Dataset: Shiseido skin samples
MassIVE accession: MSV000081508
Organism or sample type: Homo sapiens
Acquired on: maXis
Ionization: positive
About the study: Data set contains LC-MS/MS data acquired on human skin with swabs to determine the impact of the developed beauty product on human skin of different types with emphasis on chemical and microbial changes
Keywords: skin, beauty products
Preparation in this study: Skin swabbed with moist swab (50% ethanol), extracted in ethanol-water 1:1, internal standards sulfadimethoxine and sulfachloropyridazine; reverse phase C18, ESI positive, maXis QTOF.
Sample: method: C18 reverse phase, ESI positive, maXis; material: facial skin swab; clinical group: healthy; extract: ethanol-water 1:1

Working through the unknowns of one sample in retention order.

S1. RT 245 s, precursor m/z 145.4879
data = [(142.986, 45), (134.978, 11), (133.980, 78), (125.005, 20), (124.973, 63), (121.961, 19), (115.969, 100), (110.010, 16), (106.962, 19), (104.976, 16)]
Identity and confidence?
Likely inorganic or metal-containing ion. Estimated probability 0.80.

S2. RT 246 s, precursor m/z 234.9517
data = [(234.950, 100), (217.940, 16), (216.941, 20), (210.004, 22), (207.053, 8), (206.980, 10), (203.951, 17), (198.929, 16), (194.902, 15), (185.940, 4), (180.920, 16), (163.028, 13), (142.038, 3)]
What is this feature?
Likely inorganic or metal-containing ion. This scan alone may not settle the call. Estimated probability 0.78.

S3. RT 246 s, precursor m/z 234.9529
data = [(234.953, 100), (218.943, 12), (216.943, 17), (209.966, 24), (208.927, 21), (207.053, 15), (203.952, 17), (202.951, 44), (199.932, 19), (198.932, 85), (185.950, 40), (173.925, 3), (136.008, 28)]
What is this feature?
Likely inorganic or metal-containing ion. This scan alone may not settle the call. Estimated probability 0.77.
